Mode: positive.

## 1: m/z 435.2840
strong (>30%): 139.0515 [C6H7N2O2+] 435.2855 [C24H39N2O5+ precursor]
medium (5-30%): 97.1013 [C7H13+] 107.0868 [C8H11+] 121.0409 [C6H5N2O+] 125.0987 140.0556 171.1067 198.1828 [C12H24NO+] 417.2681 418.2789
Call: C24H39N2O5+; most likely C24H38N2O5 as [M+H]+. No structure assigned. RT = 6.1 min.
Chance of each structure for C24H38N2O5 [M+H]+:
- 11% O=C(O)CCCCCCCCCCCCCCCCC(=O)Nc1ncccc1C(=O)O (in silico)
- 89% not listed

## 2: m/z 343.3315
strong (>30%): 255.2318 [C16H31O2+ (C4H12N2 lost)] 282.2788 [C18H36NO+ (C2H7NO lost)]
medium (5-30%): 256.2344 283.2822 326.3051 [C20H40NO2+ (NH3 lost)]
weak (<5%): 327.3036 343.3322 [C20H43N2O2+ precursor]
Call: C20H43N2O2+; most likely C20H42N2O2 as [M+H]+. No structure assigned. RT = 7.3 min.
Chance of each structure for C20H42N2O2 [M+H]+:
- 30% N-[2-(2-hydroxyethylamino)ethyl]hexadecanamide, CCCCCCCCCCCCCCCC(=O)NCCNCCO
- 9% CCCCCCCCCCCCCCCC(=O)N(CCN)CCO (in silico)
- 61% not listed

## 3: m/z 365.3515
strong (>30%): 320.2945 [C21H38NO+ (C2H7N lost)]
medium (5-30%): 95.0870 [C7H11+] 321.2986 365.3517 [C23H45N2O+ precursor]
weak (<5%): 161.1282 322.3000
Call: Tentatively N-[3-(dimethylamino)propyl]octadeca-9,12-dienamide, CCCCCC=CCC=CCCCCCCCC(=O)NCCCN(C)C or a related isomer (C23H44N2O, [M+H]+). Class: Fatty Acyls. RT = 7.4 min.
Chance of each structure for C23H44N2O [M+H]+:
- 50% N-[3-(dimethylamino)propyl]octadeca-9,12-dienamide, CCCCCC=CCC=CCCCCCCCC(=O)NCCCN(C)C
- 50% not listed

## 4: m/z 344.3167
strong (>30%): 255.2317 [C16H31O2+ (C4H11NO lost)] 282.2787 [C18H36NO+ (C2H6O2 lost)]
medium (5-30%): 256.2358 283.2817 326.3043 [C20H40NO2+ (H2O lost)] 344.3178 [C20H42NO3+ precursor]
weak (<5%): 327.3078
Call: Ion formula probably C20H42NO3+. RT = 7.4 min

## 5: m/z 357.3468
strong (>30%): 296.2938 [C19H38NO+ (C2H7NO lost)] 297.2972
medium (5-30%): 269.2481 [C17H33O2+ (C4H12N2 lost)] 270.2460
Call: Ion formula probably C21H45N2O2+. RT = 7.6 min.
Chance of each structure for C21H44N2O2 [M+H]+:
- 23% 3-(hexadecanoylamino)-N,N-dimethylpropan-1-amine oxide, CCCCCCCCCCCCCCCC(=O)NCCC[N+](C)(C)[O-]
- 77% not listed

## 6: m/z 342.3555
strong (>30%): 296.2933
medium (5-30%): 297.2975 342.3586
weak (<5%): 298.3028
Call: Tentatively N-[3-(dimethylamino)propyl]hexadecanamide, CCCCCCCCCCCCCCCC(=O)NCCCN(C)C or a related isomer (C21H44N2O, [M+H]+). What was isolated is the M+1 isotope of that ion. RT = 7.6 min

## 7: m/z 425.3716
strong (>30%): 322.3103 [C21H40NO+ (C4H9NO2 lost)]
medium (5-30%): 307.2602 [C20H35O2+ (C5H14N2O lost)] 323.3140
weak (<5%): 135.1186 324.3189
Call: Tentatively CCCCCCCCC=CCCCCCCCC(=O)NCCC[N+](C)(C)CC(=O)[O-] or a related isomer (C25H48N2O3, [M+H]+). RT = 7.7 min.
Chance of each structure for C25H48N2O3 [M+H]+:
- 69% CCCCCCCCC=CCCCCCCCC(=O)NCCC[N+](C)(C)CC(=O)[O-]
- 31% not listed

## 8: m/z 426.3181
strong (>30%): 322.3108 426.3172 [C22H45NNaO5+ precursor]
medium (5-30%): 95.0865 [C7H11+] 307.2625 323.3123
Call: Ion formula probably C22H45NNaO5+. Another ion of the same compound would help confirm this. RT = 7.8 min

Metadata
Source given for the study: Homo sapiens
Mass spectrometer: maXis
This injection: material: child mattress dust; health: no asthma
Data set: Mattress Dust
